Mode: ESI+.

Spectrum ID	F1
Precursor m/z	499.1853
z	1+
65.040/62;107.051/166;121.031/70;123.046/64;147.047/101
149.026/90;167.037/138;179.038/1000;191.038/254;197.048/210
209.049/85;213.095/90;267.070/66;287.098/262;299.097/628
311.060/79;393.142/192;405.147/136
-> Tentative formulas, best first: C21H31N4O8S+ (90% of fragment height). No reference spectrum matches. RT = 6.6 min

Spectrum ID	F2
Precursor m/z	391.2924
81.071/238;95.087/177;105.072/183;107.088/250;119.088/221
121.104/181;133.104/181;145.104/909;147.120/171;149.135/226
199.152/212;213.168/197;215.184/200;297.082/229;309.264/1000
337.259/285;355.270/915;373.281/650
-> Neutral losses: H2O to 373.281, 3 H2O to 337.259. Best ion formula, uncertain: C21H40N2NaO3+. This ion alone may not settle the call. Much of the strong signal is not assigned to this ion. RT = 6.6 min

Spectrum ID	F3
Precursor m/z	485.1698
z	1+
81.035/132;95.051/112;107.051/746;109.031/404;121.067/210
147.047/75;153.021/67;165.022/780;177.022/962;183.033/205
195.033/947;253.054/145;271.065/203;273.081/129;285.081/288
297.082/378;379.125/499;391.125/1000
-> Tentative formulas, best first: C20H29N4O8S+ (87% of fragment height). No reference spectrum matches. RT = 6.6 min

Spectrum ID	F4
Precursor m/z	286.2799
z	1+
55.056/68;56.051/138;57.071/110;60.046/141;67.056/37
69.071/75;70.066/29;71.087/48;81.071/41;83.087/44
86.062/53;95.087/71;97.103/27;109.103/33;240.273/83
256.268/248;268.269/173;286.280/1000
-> Neutral losses: H2O to 268.269, CH2O to 256.268, CH2O2 to 240.273. No confident formula. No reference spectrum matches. RT = 6.7 min

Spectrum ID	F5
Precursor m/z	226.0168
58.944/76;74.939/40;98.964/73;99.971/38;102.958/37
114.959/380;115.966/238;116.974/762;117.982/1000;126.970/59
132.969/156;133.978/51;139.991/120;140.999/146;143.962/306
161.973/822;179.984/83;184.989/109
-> Reads as inorganic or metal-containing ion. RT = 6.7 min

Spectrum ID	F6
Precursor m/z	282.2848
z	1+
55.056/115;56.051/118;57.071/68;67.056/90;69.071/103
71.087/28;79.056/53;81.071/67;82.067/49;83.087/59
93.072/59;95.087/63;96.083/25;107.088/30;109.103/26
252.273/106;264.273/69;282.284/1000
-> Neutral losses: H2O to 264.273, CH2O to 252.273. No confident formula. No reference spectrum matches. RT = 6.8 min

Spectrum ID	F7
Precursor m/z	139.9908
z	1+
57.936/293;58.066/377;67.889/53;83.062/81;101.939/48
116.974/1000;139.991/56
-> Reads as inorganic or metal-containing ion. This scan alone may not settle the call. RT = 6.8 min

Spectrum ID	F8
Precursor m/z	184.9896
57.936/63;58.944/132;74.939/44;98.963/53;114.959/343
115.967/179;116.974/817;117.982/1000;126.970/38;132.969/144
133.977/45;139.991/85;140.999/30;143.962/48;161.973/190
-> Reads as inorganic or metal-containing ion. RT = 6.9 min

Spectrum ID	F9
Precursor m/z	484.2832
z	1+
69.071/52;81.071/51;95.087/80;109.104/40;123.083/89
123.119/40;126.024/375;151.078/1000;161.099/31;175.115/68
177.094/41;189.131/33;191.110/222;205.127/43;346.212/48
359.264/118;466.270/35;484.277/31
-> Tentative formulas, best first: C24H42N3O5S+ (60% of fragment height). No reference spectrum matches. RT = 6.9 min

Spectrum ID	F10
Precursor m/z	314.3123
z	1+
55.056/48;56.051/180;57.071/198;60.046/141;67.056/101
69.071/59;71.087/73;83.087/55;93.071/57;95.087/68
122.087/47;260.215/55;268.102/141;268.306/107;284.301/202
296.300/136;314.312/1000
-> Neutral losses: CH2O to 284.301, CH2O2 to 268.306. No confident formula. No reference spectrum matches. RT = 7.1 min

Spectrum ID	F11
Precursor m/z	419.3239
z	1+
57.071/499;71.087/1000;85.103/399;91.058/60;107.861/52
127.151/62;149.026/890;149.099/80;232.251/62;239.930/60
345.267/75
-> Ion formula C23H44N2NaO3+; adduct and structure open. This ion alone may not settle the call. RT = 7.2 min

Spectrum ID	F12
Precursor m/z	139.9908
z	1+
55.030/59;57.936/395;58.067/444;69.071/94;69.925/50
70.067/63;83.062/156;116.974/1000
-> Reads as inorganic or metal-containing ion. This scan alone may not settle the call. RT = 7.2 min

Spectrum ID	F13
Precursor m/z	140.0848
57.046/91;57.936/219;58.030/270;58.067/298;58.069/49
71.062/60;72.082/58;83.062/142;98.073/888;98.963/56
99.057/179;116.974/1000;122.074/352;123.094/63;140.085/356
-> Neutral losses: H2O to 122.074, C2H2O to 98.073. No confident formula. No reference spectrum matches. RT = 7.3 min

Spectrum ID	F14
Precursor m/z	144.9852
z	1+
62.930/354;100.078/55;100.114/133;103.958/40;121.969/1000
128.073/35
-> Reads as inorganic or metal-containing ion. RT = 7.3 min

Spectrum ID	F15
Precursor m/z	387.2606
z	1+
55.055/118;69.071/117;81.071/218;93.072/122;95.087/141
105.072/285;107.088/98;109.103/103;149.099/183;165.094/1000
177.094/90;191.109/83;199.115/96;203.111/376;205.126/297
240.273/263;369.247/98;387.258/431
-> Best ion formula, uncertain: C18H35N4O5+. The call may need more than this one scan. Much of the strong signal is not assigned to this ion. RT = 7.3 min

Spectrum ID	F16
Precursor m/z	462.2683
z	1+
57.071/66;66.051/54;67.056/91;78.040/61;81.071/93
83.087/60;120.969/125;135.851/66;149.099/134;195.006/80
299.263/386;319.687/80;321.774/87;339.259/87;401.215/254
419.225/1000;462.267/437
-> Tentative formulas, best first: C26H40NO4S+ (48% of fragment height). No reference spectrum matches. RT = 7.3 min

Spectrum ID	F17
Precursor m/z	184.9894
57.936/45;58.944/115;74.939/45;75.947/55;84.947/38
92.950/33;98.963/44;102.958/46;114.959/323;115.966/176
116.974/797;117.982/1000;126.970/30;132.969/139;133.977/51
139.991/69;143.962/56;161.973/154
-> Reads as inorganic or metal-containing ion. RT = 7.3 min

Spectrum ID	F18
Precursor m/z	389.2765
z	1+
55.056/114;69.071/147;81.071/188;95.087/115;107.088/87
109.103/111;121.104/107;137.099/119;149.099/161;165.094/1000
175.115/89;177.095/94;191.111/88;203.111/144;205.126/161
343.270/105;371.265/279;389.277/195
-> Neutral losses: H2O to 371.265, CH2O2 to 343.270. No confident formula. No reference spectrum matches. RT = 7.5 min

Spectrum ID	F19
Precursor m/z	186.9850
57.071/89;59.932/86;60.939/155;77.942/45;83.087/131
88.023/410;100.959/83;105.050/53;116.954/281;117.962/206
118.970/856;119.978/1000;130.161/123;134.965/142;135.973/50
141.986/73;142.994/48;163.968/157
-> Reads as inorganic or metal-containing ion. RT = 7.5 min

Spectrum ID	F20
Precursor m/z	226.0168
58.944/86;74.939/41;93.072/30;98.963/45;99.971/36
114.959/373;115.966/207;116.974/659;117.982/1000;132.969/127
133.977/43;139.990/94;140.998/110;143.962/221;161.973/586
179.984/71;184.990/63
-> Reads as inorganic or metal-containing ion. RT = 7.5 min

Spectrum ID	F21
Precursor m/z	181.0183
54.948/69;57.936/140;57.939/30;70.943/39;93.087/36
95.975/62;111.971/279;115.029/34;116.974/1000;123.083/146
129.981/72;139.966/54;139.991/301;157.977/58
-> Reads as inorganic or metal-containing ion. RT = 7.5 min

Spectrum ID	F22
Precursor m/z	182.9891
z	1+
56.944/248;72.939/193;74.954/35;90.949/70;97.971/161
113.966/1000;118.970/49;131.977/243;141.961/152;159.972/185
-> Reads as inorganic or metal-containing ion. RT = 7.6 min

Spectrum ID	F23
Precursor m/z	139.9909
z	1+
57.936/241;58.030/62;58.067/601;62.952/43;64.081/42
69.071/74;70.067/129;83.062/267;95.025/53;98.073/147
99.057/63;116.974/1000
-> Reads as inorganic or metal-containing ion. This scan alone may not settle the call. RT = 7.8 min

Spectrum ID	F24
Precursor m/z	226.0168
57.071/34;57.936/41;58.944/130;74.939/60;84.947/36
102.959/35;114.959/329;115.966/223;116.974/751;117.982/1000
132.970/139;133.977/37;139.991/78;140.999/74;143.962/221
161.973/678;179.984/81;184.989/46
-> Reads as inorganic or metal-containing ion. RT = 7.9 min

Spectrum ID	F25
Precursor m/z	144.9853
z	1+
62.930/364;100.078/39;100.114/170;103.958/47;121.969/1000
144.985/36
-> Reads as inorganic or metal-containing ion. RT = 8.1 min

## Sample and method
Species: Mus musculus
MS platform: Q Exactive
Project: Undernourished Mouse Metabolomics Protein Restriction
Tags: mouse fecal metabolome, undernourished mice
